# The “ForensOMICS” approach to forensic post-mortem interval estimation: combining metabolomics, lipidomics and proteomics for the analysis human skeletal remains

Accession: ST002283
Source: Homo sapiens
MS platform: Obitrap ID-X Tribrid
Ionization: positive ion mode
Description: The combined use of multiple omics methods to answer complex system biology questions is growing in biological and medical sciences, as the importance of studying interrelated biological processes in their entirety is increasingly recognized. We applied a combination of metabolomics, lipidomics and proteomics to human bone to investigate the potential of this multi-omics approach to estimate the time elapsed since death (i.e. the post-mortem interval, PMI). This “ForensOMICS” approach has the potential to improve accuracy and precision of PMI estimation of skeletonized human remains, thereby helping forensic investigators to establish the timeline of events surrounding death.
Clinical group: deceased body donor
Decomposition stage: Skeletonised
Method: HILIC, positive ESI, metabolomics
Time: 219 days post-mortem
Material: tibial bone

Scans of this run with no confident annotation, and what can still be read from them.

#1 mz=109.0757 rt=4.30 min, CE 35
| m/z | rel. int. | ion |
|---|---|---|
| 54.034 | 2 | C3H4N+ (C3H5N lost) |
| 55.084 | 2 |  |
| 67.041 | 5 |  |
| 81.044 | 5 | C4H5N2+ (C2H4 lost) |
| 82.065 | 3 | C5H8N+ (HCN lost) |
| 94.052 | 8 | C5H6N2+• |
| 96.044 | 3 |  |
| 109.075 | 100 | precursor |
ID: Tentatively 2-Ethylpyrazine, CCc1cnccn1 (C6H8N2, [M+H]+). Class: Diazines. Estimated probability 0.61.
Chance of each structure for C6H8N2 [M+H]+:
  0.61 2-Ethylpyrazine, CCc1cnccn1
  0.39 other

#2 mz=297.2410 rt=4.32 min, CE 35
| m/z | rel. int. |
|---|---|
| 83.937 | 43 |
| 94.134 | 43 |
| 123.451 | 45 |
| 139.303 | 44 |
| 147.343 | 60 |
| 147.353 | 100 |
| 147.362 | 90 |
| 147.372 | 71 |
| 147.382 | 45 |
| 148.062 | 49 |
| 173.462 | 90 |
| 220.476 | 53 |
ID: Composition C18H33O3+; not identified further. A better scan would help confirm this. Some main peaks are unassigned, so the spectrum may be mixed.

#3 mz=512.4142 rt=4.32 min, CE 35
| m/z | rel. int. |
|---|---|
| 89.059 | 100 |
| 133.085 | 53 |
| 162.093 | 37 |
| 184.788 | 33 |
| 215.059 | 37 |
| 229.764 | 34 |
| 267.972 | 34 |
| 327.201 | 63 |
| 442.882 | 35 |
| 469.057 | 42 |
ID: Likely formula C26H54O8 ([M+NH4]+, ion C26H58NO8+). The spectrum may be mixed.

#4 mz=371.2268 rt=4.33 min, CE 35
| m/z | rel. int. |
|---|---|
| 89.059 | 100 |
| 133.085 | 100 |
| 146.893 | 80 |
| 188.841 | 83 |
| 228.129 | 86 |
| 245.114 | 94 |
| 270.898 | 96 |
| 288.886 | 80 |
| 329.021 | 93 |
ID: Ion formula probably C16H35O9+. May be an in-source fragment. Some main peaks are unassigned, so the spectrum may be mixed. The spectrum may be mixed.

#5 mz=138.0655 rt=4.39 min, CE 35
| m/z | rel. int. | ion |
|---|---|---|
| 56.013 | 78 | C2H2NO+ (C4H6N2 lost) |
| 62.089 | 36 |  |
| 81.110 | 37 |  |
| 93.044 | 65 | C5H5N2+ (CH3NO lost) |
| 94.065 | 51 |  |
| 98.117 | 36 |  |
| 104.943 | 37 |  |
| 121.039 | 100 | C6H5N2O+ (NH3 lost) |
| 138.066 | 40 | precursor |
ID: Likely formula C6H7N3O ([M+H]+, ion C6H8N3O+). Estimated probability 0.74. The spectrum may be mixed.
Chance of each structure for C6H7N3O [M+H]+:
  0.35 isoniazid, NNC(=O)c1ccncc1
  0.04 Nicotinic acid hydrazide, NNC(=O)c1cccnc1
  0.61 other

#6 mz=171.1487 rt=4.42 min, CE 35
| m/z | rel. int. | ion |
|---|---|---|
| 52.985 | 40 |  |
| 55.020 | 36 |  |
| 55.054 | 100 | C4H7+ (C5H12N2O lost) |
| 73.076 | 48 | C3H9N2+ (C6H10O lost) |
| 100.075 | 43 | C5H10NO+ (C4H9N lost) |
| 101.059 | 47 |  |
| 120.135 | 35 |  |
ID: Likely formula C9H18N2O ([M+H]+, ion C9H19N2O+). Estimated probability 0.72.

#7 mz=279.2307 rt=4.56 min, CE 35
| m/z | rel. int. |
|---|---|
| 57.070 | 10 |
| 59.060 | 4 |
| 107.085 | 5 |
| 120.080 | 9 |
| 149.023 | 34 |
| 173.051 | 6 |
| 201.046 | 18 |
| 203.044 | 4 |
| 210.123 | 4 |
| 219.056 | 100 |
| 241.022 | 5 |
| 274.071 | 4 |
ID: Composition C18H31O2+; not identified further. Another ion of the same compound would help confirm this. Some main peaks are unassigned, so the spectrum may be mixed. The spectrum may be mixed.

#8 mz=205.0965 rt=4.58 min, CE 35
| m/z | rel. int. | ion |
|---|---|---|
| 93.037 | 9 |  |
| 93.964 | 8 |  |
| 105.118 | 9 |  |
| 110.034 | 8 |  |
| 112.891 | 8 |  |
| 129.013 | 8 |  |
| 132.044 | 27 | C8H6NO+ (C3H7NO lost) |
| 149.022 | 10 |  |
| 149.070 | 17 | C8H9N2O+ (C3H4O lost) |
| 161.070 | 20 | C9H9N2O+ (C2H4O lost) |
| 187.085 | 44 | C11H11N2O+ (H2O lost) |
| 187.243 | 8 |  |
| 205.096 | 100 | precursor |
ID: Ion formula probably C11H13N2O2+. This spectrum alone may not be enough to confirm it. Estimated probability 0.84.

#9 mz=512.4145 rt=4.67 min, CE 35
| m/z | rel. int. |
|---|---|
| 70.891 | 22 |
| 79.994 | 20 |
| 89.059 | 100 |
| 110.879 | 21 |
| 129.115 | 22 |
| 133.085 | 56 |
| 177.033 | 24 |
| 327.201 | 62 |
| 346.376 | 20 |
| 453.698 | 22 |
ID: Composition C26H58NO8+; not identified further. The spectrum may be mixed.

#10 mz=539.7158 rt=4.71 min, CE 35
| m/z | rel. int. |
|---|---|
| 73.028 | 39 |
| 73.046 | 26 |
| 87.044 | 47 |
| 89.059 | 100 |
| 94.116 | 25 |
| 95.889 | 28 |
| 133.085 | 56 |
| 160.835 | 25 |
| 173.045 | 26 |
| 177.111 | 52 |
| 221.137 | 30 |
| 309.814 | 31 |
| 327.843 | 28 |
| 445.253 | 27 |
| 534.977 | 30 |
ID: Unknown. The spectrum may be mixed.

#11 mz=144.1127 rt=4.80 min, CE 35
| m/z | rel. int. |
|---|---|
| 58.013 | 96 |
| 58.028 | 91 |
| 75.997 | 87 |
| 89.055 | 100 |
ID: Ion formula probably C6H14N3O+. A better scan would help confirm this. Some main peaks are unassigned, so the spectrum may be mixed. The spectrum may be mixed.

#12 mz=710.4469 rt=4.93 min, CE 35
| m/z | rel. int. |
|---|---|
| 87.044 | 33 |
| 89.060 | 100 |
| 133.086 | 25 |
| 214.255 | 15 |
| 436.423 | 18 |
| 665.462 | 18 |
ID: Unknown. The spectrum may be mixed.

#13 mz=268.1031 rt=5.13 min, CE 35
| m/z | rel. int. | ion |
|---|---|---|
| 136.061 | 100 | C5H6N5+ (C5H8O4 lost) |
ID: Tentatively Adenosine, Nc1ncnc2c1ncn2C1OC(CO)C(O)C1O or a related isomer (C10H13N5O4, [M+H]+). A better scan would help confirm this. Estimated probability 0.65.
Chance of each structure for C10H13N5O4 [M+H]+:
  0.47 Adenosine, Nc1ncnc2c1ncn2C1OC(CO)C(O)C1O
  0.53 other

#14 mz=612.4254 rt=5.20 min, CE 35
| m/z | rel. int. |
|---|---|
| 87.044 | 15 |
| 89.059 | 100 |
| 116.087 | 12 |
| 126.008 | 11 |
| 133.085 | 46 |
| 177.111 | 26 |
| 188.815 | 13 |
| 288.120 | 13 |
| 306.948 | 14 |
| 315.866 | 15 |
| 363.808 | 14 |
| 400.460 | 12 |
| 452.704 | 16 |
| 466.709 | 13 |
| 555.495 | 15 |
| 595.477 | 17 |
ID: No confident match or formula.

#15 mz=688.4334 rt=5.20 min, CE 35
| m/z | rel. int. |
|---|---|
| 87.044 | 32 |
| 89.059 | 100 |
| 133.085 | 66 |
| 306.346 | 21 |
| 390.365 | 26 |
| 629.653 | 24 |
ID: Not annotated.
